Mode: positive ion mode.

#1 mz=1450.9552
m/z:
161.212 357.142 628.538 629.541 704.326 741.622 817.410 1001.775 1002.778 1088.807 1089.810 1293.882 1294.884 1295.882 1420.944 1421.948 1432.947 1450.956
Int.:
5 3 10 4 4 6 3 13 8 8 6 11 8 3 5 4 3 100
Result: Precursor loses H2O to 1432.947. RT 803 s.

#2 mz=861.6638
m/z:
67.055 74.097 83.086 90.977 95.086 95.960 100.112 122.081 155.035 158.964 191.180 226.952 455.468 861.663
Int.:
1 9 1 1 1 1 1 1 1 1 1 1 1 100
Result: Fragments with one fitting formula: 122.081 C4H12NO3+, 100.112 C6H14N+, 95.086 C7H11+, 74.097 C4H12N+. RT 803 s.

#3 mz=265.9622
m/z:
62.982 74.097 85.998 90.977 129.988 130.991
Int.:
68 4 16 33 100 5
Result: Reads as inorganic or metal-containing ion. Estimated probability 0.80. RT 803 s.

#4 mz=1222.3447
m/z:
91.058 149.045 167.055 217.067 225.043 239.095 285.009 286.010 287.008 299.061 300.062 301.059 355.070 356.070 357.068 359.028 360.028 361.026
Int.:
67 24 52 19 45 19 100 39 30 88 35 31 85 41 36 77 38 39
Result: Reads as siloxane background ion. Estimated probability 0.95. RT 804 s.

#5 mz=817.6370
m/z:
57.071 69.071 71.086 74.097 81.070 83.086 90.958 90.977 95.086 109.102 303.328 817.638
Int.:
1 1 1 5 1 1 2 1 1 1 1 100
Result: Fragments with one fitting formula: 109.102 C8H13+, 95.086 C7H11+, 81.070 C6H9+, 71.086 C5H11+. RT 805 s.

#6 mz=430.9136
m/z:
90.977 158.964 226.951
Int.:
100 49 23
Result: Likely salt cluster ion: C6H6O12Na7+. Estimated probability 0.84. RT 806 s.

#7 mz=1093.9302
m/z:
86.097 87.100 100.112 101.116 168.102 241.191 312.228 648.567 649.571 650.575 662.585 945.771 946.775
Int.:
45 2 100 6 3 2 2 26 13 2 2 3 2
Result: Fragments with one fitting formula: 100.112 C6H14N+, 86.097 C5H12N+. RT 806 s.

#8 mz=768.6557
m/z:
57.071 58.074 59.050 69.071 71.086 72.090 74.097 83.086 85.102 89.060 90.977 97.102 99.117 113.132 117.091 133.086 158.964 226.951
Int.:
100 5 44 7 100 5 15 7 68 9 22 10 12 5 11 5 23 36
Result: Fragments with one fitting formula: 117.091 C6H13O2+, 99.117 C7H15+, 97.102 C7H13+, 89.060 C4H9O2+, 85.102 C6H13+, 83.086 C6H11+. RT 807 s.

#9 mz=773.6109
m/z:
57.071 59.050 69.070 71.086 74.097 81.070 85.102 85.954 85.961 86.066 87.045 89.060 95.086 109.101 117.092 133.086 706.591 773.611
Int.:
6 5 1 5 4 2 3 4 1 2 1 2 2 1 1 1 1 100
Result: Fragments with one fitting formula: 117.092 C6H13O2+, 109.101 C8H13+, 89.060 C4H9O2+, 85.102 C6H13+, 81.070 C6H9+, 74.097 C4H12N+, 71.086 C5H11+, 69.070 C5H9+. RT 807 s.

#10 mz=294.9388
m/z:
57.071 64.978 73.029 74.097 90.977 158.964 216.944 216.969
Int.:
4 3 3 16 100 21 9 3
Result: Reads as inorganic or metal-containing ion. Estimated probability 0.80. RT 808 s.

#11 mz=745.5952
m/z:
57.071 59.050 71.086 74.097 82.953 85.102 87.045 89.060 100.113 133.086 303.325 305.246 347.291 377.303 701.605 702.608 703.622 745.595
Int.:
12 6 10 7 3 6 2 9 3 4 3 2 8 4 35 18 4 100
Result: Precursor loses CO2 to 701.605. Fragments with one fitting formula: 100.113 C6H14N+, 89.060 C4H9O2+, 87.045 C4H7O2+, 85.102 C6H13+. RT 810 s.

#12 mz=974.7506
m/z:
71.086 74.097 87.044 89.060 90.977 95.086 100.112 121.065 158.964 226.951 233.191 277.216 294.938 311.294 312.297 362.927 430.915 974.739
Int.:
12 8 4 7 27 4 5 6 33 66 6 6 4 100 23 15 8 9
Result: Fragments with one fitting formula: 121.065 C8H9O+, 100.112 C6H14N+, 89.060 C4H9O2+, 74.097 C4H12N+. RT 810 s.

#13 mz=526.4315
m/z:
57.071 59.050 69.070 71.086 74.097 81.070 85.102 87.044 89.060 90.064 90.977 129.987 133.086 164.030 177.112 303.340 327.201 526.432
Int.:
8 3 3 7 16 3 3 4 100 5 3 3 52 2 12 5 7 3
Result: Tentative composition C27H60NO8+. Likely class: Organooxygen compounds. Estimated probability 0.62. RT 811 s.
Candidates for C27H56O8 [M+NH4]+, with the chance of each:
  CCCCCCCCCCCCCOCCOCCOCCOCCOCCOCCOCCO 24%
  CC(C)CCCCCCCCCCOCCOCCOCCOCCOCCOCCOCCO 3%
  CCCCCCCCCCCC(C)OCCOCCOCCOCCOCCOCCOCCO (in silico) 3%
  not listed 70%
Assigned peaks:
  m/z 57.071 C4H9+
  m/z 71.086 C5H11+
  m/z 87.044 C4H7O2+
  m/z 327.201 C14H31O8+ loss of C13H29N
  m/z 526.432 precursor

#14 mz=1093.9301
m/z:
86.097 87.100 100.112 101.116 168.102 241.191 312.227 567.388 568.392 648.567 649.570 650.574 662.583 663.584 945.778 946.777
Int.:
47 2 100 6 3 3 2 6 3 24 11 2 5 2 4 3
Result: Fragments with one fitting formula: 100.112 C6H14N+, 86.097 C5H12N+. RT 812 s.

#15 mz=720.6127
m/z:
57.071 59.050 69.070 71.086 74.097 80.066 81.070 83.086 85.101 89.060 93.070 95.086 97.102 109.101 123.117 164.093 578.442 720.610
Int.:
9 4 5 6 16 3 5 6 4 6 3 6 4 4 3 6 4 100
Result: Fragments with one fitting formula: 164.093 C7H10N5+, 109.101 C8H13+, 97.102 C7H13+, 95.086 C7H11+, 93.070 C7H9+, 89.060 C4H9O2+, 85.101 C6H13+, 83.086 C6H11+, 81.070 C6H9+, 71.086 C5H11+, 69.070 C5H9+. RT 812 s.

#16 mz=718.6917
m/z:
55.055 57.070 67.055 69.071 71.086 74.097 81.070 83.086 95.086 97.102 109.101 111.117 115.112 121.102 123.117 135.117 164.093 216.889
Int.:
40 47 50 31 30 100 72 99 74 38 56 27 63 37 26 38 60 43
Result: Fragments with one fitting formula: 164.093 C7H10N5+, 115.112 C7H15O+, 111.117 C8H15+, 109.101 C8H13+, 97.102 C7H13+, 95.086 C7H11+, 83.086 C6H11+, 81.070 C6H9+. RT 813 s.

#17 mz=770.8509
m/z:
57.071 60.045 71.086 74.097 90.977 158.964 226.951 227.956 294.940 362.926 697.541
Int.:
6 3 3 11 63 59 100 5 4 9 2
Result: Likely salt cluster ion: C11H11O22Na12+. A better scan would help confirm this. Estimated probability 0.87. RT 813 s.

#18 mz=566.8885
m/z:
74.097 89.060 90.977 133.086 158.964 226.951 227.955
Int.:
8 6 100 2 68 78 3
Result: Reads as inorganic or metal-containing ion. Estimated probability 0.80. RT 813 s.

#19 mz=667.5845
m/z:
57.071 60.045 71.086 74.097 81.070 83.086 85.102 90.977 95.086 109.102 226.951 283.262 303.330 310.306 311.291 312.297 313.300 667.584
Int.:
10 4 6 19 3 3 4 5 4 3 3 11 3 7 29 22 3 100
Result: Fragments with one fitting formula: 109.102 C8H13+, 95.086 C7H11+, 85.102 C6H13+, 83.086 C6H11+, 81.070 C6H9+, 60.045 C2H6NO+. RT 814 s.

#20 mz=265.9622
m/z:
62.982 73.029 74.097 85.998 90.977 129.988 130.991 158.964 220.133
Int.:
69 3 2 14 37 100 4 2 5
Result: Reads as inorganic or metal-containing ion. Estimated probability 0.80. RT 814 s.

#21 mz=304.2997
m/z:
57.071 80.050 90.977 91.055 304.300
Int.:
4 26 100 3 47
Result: Composition C21H38N+; not identified further. Much of the strong signal is not assigned to this ion. RT 815 s.

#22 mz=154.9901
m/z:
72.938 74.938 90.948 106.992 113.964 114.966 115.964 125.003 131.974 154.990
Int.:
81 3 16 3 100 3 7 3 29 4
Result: Reads as inorganic or metal-containing ion. Estimated probability 0.80. RT 818 s.

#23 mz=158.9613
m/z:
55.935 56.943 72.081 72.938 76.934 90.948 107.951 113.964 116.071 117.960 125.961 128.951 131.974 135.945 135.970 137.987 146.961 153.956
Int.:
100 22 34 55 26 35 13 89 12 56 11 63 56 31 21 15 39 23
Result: Reads as inorganic or metal-containing ion. Estimated probability 0.80. RT 821 s.

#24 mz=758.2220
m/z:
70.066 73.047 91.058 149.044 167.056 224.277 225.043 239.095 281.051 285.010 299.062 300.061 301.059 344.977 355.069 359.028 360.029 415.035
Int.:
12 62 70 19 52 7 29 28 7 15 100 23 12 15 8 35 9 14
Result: Reads as siloxane background ion. Estimated probability 0.95. RT 822 s.

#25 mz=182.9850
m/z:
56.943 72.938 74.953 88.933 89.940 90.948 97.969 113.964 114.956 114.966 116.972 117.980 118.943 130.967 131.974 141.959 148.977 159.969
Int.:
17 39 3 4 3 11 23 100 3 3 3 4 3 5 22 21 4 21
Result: Reads as inorganic or metal-containing ion. Estimated probability 0.80. RT 823 s.

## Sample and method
Source given for the study: environmental samples
Acquired on: Q Exactive HF
Preparation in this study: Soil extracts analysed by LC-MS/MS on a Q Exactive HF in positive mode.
Material: forest soil
Method: positive mode LC-MS/MS, Q Exactive HF
Setting: forest
Dataset: Tuebingen Forest Soil Meta-Metabolome
Repository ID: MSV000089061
